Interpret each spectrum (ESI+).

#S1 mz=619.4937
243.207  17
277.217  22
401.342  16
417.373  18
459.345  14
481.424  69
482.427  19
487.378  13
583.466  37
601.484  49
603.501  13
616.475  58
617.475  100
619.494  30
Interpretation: Best ion formula, uncertain: C38H67O6+. Eluted at 686 s.

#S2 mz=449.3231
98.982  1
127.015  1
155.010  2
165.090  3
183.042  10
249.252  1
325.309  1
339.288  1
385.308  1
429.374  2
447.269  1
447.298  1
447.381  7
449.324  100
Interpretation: Best ion formula, uncertain: C25H46NaO5+. Another ion of the same compound would help confirm this. Eluted at 687 s.

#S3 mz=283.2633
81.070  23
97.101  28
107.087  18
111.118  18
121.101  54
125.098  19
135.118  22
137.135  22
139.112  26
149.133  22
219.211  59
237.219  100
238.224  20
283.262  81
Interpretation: Ion formula C18H35O2+; adduct and structure open. A better scan would help confirm this. Eluted at 687 s.

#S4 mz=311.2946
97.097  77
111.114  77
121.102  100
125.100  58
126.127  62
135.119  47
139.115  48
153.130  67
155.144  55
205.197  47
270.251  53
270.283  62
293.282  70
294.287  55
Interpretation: Best ion formula, uncertain: C20H39O2+. Some main peaks are unassigned, so the spectrum may be mixed. Eluted at 687 s.

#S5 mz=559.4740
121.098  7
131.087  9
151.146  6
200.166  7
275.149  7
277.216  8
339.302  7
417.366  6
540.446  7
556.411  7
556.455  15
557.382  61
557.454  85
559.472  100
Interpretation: Best ion formula, uncertain: C36H63O4+. A better scan would help confirm this. Eluted at 688 s.

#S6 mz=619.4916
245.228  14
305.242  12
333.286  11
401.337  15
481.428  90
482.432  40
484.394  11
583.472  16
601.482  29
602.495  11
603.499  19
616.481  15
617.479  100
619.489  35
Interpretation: Best ion formula, uncertain: C38H67O6+. Eluted at 688 s.

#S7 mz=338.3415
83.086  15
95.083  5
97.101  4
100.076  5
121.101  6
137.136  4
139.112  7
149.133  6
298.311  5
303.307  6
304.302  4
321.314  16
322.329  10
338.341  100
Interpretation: Ion C22H44NO+, likely [M+H]+ of C22H43NO; structure open. Eluted at 688 s.

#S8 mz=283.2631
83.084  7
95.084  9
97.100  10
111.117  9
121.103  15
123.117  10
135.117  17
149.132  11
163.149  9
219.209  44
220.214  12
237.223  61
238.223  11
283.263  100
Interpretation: Ion formula C18H35O2+; adduct and structure open. A better scan would help confirm this. Eluted at 689 s.

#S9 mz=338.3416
83.085  4 = C6H11+
85.101  2 = C6H13+
97.102  3 = C7H13+
100.076  2 = C5H10NO+
109.102  2 = C8H13+
111.117  2 = C8H15+
114.090  3
121.102  2
128.108  2 = C7H14NO+
135.118  2
303.303  4 = C22H39+ (loss of H2O + NH3)
321.315  12 = C22H41O+ (loss of NH3)
322.319  3
338.341  100 = precursor
Interpretation: A weak lead: FA 22:1 amide, C22H43NO, [M+H]+. Estimated probability 0.50. Eluted at 690 s.

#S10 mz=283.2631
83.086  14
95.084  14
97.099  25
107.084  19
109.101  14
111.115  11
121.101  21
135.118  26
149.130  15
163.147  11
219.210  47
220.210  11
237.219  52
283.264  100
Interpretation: Ion formula C18H35O2+; adduct and structure open. A better scan would help confirm this. Eluted at 690 s.

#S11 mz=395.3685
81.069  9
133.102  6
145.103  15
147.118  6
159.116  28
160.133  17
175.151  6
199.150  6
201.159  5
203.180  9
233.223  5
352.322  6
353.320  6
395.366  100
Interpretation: Low-mass fragments fit 160.133 C8H18NO2+, 159.116 C12H15+. No confident formula. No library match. Eluted at 691 s.

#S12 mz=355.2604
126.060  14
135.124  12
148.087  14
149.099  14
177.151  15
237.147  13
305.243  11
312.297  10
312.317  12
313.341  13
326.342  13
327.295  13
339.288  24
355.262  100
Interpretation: No confident formula. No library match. Eluted at 691 s.

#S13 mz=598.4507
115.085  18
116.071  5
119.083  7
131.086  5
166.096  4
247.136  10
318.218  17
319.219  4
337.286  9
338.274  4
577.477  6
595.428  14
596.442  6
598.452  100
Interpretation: Low-mass fragments fit 131.086 C10H11+, 116.071 C5H10NO2+. No confident formula. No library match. Eluted at 691 s.

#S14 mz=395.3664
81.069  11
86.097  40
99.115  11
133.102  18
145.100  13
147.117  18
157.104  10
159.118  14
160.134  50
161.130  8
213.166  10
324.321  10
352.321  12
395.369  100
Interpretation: Low-mass fragments fit 147.117 C11H15+, 145.100 C11H13+, 86.097 C5H12N+. Often a marker: 86.097 (leucine or isoleucine immonium); isomers are possible. No confident formula. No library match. Eluted at 692 s.

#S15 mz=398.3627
86.096  58 = C5H12N+
89.010  4
109.098  4
137.071  4
160.133  100 = C8H18NO2+
161.134  12
324.325  31 = C21H42NO+ (loss of C3H6O2)
325.327  9
338.341  6 = C22H44NO+ (loss of C2H4O2)
352.324  39
353.324  11
354.326  5
396.373  16
398.361  100 = precursor
Interpretation: [M+H]+ of C24H47NO3; a weak lead is 4-methyl-2-(octadecanoylamino)pentanoic acid, CCCCCCCCCCCCCCCCCC(=O)NC(CC(C)C)C(=O)O or something close to it. A better scan would help confirm this. Estimated probability 0.54. Eluted at 692 s.
Candidates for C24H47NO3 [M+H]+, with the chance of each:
  4-methyl-2-(octadecanoylamino)pentanoic acid, CCCCCCCCCCCCCCCCCC(=O)NC(CC(C)C)C(=O)O, p=0.16
  2-(octadecanoylamino)hexanoic acid, CCCCCCCCCCCCCCCCCC(=O)NC(CCCC)C(=O)O, p=0.07
  not listed, p=0.77

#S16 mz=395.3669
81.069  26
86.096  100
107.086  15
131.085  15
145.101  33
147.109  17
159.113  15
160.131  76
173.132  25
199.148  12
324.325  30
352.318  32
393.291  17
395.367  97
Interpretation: Low-mass fragments fit 173.132 C13H17+, 145.101 C11H13+, 131.085 C10H11+, 107.086 C8H11+, 86.096 C5H12N+. Often a marker: 86.096 (leucine or isoleucine immonium); isomers are possible. No confident formula. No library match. Eluted at 693 s.

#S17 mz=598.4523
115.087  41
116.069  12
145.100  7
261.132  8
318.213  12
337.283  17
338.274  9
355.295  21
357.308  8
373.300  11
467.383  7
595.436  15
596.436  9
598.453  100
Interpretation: Low-mass fragments fit 115.087 C5H11N2O+. No confident formula. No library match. Eluted at 693 s.

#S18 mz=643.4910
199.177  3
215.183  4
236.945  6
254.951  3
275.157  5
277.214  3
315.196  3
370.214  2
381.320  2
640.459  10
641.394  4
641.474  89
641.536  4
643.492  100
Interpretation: Best ion formula, uncertain: C38H68NaO6+. A better scan would help confirm this. Eluted at 694 s.

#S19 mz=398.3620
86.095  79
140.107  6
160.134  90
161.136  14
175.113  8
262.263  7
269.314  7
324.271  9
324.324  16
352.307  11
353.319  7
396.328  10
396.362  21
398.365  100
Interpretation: Low-mass fragments fit 140.107 C8H14NO+. No confident formula. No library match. Eluted at 695 s.

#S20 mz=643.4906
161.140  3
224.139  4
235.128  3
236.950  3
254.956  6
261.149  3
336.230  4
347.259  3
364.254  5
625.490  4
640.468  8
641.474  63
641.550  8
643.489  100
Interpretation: Best ion formula, uncertain: C38H68NaO6+. A better scan would help confirm this. Eluted at 695 s.

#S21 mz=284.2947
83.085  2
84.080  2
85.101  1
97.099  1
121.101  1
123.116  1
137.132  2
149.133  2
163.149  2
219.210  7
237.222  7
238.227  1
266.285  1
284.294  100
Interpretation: Ion C18H38NO+, likely [M+H]+ of C18H37NO; structure open. Eluted at 696 s.

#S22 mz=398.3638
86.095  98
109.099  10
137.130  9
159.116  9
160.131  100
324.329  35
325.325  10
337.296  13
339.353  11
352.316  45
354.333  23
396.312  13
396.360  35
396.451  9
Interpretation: Ion formula C24H48NO3+; adduct and structure open. A better scan would help confirm this. Some main peaks are unassigned, so the spectrum may be mixed. Eluted at 696 s.

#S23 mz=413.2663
95.086  4 = C7H11+
109.101  43 = C8H13+
110.104  3
123.117  4 = C9H15+
127.111  9 = C8H15O+
146.117  4
267.264  4
301.143  6
364.320  3
379.300  3
409.441  4
411.323  4
411.376  8
413.267  100 = precursor
Interpretation: Best ion formula, uncertain: C24H38NaO4+. A better scan would help confirm this. Estimated probability 0.85. Eluted at 696 s.
Candidates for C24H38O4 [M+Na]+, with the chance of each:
  Diisooctyl phthalate, CC(C)CCCCCOC(=O)c1ccccc1C(=O)OCCCCCC(C)C, p=0.18
  Dioctyl Phthalate, CCCCCCCCOC(=O)c1ccccc1C(=O)OCCCCCCCC, p=0.05
  not listed, p=0.77

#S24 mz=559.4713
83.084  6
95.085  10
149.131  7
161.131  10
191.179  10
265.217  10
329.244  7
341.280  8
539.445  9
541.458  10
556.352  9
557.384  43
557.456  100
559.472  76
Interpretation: Ion formula C36H63O4+; adduct and structure open. Eluted at 696 s.

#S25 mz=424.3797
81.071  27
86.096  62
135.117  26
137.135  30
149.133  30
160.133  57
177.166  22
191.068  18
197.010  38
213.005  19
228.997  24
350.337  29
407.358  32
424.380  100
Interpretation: Ion formula C26H50NO3+; adduct and structure open. A better scan would help confirm this. Some main peaks are unassigned, so the spectrum may be mixed. Eluted at 697 s.

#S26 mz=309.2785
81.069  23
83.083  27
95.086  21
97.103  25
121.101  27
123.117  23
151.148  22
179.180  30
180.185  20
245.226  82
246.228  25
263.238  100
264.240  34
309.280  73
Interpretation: Ion formula C20H37O2+; adduct and structure open. Eluted at 698 s.

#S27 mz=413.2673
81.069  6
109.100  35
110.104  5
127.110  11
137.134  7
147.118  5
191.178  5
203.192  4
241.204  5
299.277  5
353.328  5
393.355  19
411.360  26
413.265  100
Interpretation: Best ion formula, uncertain: C24H38NaO4+. A better scan would help confirm this. Eluted at 698 s.

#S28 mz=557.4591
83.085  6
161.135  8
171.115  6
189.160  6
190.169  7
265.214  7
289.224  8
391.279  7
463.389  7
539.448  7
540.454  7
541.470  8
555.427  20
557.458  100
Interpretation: Neutral losses: H2O to 539.448. Low-mass fragments fit 83.085 C6H11+. No confident formula. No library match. Eluted at 699 s.

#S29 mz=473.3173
173.034  4
249.067  34 = C13H14O3P+
250.072  8
295.201  2
305.130  48 = C17H22O3P+ (loss of C12H24)
306.131  7
361.193  100 = C21H30O3P+ (loss of C8H16)
362.196  19
417.252  53
417.894  3
418.256  8
470.353  2
471.344  6
473.316  82 = precursor
Interpretation: Ion C29H46O3P+, likely [M+H]+ of C29H45O3P; structure open. Likely class: Benzene and substituted derivatives. A better scan would help confirm this. Estimated probability 0.86. Eluted at 699 s.
Candidates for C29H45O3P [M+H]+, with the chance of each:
  bis(2,4-ditert-butylphenyl) methyl phosphite, COP(Oc1ccc(C(C)(C)C)cc1C(C)(C)C)Oc1ccc(C(C)(C)C)cc1C(C)(C)C, p=0.24
  CC(C)(C)c1ccc(OP(C)(=O)Oc2ccc(C(C)(C)C)cc2C(C)(C)C)c(C(C)(C)C)c1, p=0.07
  Cc1cc(C(C)(C)C)c(OP(O)Oc2ccc(C(C)(C)C)cc2C(C)(C)C)c(C(C)(C)C)c1, p=0.03
  not listed, p=0.66

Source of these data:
Species: Mus musculus
MS platform: maXis
Preparation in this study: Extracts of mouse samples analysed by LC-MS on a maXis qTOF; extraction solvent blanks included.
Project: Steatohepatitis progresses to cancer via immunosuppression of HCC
Keywords: HCC, NAFLD, NASH
